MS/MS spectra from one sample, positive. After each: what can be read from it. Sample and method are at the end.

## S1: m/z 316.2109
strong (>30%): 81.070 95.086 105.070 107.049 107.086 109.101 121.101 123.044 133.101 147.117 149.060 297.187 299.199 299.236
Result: Best ion formula, uncertain: C16H30NO5+. Another ion of the same compound would help confirm this. (p = 0.87). Eluted at 3.2 min.
Peak formulas, by exact mass: 149.060: C9H9O2+ | 147.117: C11H15+ | 133.101: C10H13+ | 123.044: C7H7O2+ | 121.101: C9H13+ | 109.101: C8H13+ | 107.086: C8H11+ | 107.049: C7H7O+ | 105.070: C8H9+ | 95.086: C7H11+ | 81.070: C6H9+

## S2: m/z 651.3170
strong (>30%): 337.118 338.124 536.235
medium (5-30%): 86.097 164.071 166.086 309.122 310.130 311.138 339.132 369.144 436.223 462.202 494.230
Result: Low-mass fragments fit 86.097 C5H12N+. Possible markers: 86.097 (leucine or isoleucine immonium). Formula: undetermined. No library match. Eluted at 3.2 min.

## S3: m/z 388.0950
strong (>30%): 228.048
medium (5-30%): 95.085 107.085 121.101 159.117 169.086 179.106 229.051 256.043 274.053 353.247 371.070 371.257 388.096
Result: Ranked ion formulas (unconfirmed): C18H18N3O5S+ (85% of fragment height). The first would be C18H17N3O5S as [M+H]+. Assuming C18H18N3O5S+: assigned ions: 371.070 C18H15N2O5S+, 274.053 C14H12NO3S+, 256.043 C14H10NO2S+, 228.048 C13H10NOS+, 169.086 C9H13O3+, 159.117 C12H15+, 121.101 C9H13+, 107.085 C8H11+, 95.085 C7H11+. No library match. Eluted at 3.3 min.

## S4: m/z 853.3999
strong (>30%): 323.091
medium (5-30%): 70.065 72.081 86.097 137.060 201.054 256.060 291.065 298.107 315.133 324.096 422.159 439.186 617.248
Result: Low-mass fragments fit 86.097 C5H12N+, 72.081 C4H10N+, 70.065 C4H8N+. Possible markers: 86.097 (leucine or isoleucine immonium), 70.065 (proline immonium). Formula: undetermined. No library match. Eluted at 3.3 min.

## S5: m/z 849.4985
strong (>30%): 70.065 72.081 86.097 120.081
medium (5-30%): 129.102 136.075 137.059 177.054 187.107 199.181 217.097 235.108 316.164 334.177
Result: Low-mass fragments fit 120.081 C8H10N+, 86.097 C5H12N+, 72.081 C4H10N+, 70.065 C4H8N+. Possible markers: 120.081 (phenylalanine immonium), 86.097 (leucine or isoleucine immonium), 70.065 (proline immonium). Formula: undetermined. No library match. Eluted at 3.4 min.

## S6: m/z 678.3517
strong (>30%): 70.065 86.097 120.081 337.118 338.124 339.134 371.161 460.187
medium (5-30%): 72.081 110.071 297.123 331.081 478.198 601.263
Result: Tentatively CC(CCC(=O)NCCS(=O)(=O)O)C1CCC2C3C(O)CC4CC(OC5OC(CO)C(O)C(O)C5O)CCC4(C)C3CC(O)C12C or a related isomer (C32H55NO12S, [M+H]+). This scan alone may not settle the call. (p = 0.51). Eluted at 3.5 min.
Peak formulas, by exact mass: 460.187: C17H34NO11S+ | 331.081: C17H15O7+ | 120.081: C8H10N+ | 86.097: C5H12N+ | 72.081: C4H10N+ | 70.065: C4H8N+
Chance of each structure for C32H55NO12S [M+H]+: CC(CCC(=O)NCCS(=O)(=O)O)C1CCC2C3C(O)CC4CC(OC5OC(CO)C(O)C(O)C5O)CCC4(C)C3CC(O)C12C: 0.35 | other: 0.65

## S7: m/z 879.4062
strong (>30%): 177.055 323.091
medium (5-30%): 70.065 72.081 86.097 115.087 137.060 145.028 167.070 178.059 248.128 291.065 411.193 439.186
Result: Low-mass fragments fit 115.087 C5H11N2O+, 86.097 C5H12N+, 72.081 C4H10N+, 70.065 C4H8N+. Formula: undetermined. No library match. Eluted at 3.5 min.

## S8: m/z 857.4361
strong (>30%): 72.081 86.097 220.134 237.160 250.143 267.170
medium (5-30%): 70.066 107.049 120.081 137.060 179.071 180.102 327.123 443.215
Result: Low-mass fragments fit 120.081 C8H10N+, 107.049 C7H7O+, 86.097 C5H12N+, 72.081 C4H10N+, 70.066 C4H8N+. Possible markers: 86.097 (leucine or isoleucine immonium), 70.066 (proline immonium). Formula: undetermined. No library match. Eluted at 3.5 min.

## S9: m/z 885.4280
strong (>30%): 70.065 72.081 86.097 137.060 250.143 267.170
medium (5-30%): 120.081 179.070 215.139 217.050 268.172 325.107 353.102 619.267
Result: Low-mass fragments fit 120.081 C8H10N+, 86.097 C5H12N+, 72.081 C4H10N+, 70.065 C4H8N+. Possible markers: 86.097 (leucine or isoleucine immonium), 70.065 (proline immonium). Formula: undetermined. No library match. Eluted at 3.6 min.

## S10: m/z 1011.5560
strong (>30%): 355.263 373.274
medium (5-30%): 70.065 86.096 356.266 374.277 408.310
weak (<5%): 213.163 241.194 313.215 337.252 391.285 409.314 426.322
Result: Low-mass fragments fit 86.096 C5H12N+, 70.065 C4H8N+. Formula: undetermined. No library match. Eluted at 3.7 min.

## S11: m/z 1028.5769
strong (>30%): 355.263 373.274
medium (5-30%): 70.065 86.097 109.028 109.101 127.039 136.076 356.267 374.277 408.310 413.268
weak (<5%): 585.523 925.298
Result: Low-mass fragments fit 136.076 C8H10NO+, 127.039 C6H7O3+, 109.101 C8H13+, 109.028 C6H5O2+, 86.097 C5H12N+, 70.065 C4H8N+. Possible markers: 86.097 (leucine or isoleucine immonium), 70.065 (proline immonium). Formula: undetermined. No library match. Eluted at 3.7 min.

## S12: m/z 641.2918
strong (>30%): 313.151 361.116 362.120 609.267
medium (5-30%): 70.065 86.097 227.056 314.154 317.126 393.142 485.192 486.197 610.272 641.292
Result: Mass differences fit CH4O to 609.267. Low-mass fragments fit 86.097 C5H12N+, 70.065 C4H8N+. Possible markers: 86.097 (leucine or isoleucine immonium), 70.065 (proline immonium). Ranked ion formulas (unconfirmed): C30H45N2O13+ (100% of fragment height). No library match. Eluted at 4.0 min.

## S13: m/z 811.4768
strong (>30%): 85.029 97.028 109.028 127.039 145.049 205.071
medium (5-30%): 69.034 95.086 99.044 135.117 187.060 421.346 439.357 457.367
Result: Low-mass fragments fit 135.117 C10H15+, 109.028 C6H5O2+, 97.028 C5H5O2+, 95.086 C7H11+, 85.029 C4H5O2+, 69.034 C4H5O+. Formula: undetermined. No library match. Eluted at 4.4 min.

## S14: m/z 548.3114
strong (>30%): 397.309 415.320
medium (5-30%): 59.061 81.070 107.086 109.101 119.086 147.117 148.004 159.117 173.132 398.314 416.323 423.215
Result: Low-mass fragments fit 173.132 C13H17+, 159.117 C12H15+, 147.117 C11H15+, 119.086 C9H11+, 109.101 C8H13+, 107.086 C8H11+, 81.070 C6H9+, 59.061 C2H7N2+. Formula: undetermined. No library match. Eluted at 4.5 min.

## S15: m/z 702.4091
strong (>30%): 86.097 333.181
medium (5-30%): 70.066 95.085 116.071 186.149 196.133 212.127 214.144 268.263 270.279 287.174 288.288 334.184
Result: Low-mass fragments fit 116.071 C5H10NO2+, 95.085 C7H11+, 86.097 C5H12N+, 70.066 C4H8N+. Possible markers: 86.097 (leucine or isoleucine immonium). Formula: undetermined. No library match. Eluted at 4.8 min.

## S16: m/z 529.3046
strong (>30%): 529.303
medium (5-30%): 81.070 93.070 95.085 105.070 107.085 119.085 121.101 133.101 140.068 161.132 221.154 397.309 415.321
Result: Low-mass fragments fit 161.132 C12H17+, 133.101 C10H13+, 121.101 C9H13+, 119.085 C9H11+, 107.085 C8H11+, 105.070 C8H9+, 95.085 C7H11+, 93.070 C7H9+, 81.070 C6H9+. Formula: undetermined. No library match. Eluted at 4.8 min.

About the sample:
Species: Mus musculus
Mass spectrometer: Q Exactive
Preparation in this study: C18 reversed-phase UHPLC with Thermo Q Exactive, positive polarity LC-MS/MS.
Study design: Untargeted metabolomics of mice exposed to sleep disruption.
Sample metadata: strain: C57BL/6N; method: C18 reversed-phase UHPLC, positive mode, Q Exactive; treatment: sleep disruption (group not specified)
Dataset: ONR MouseStudy
Accession: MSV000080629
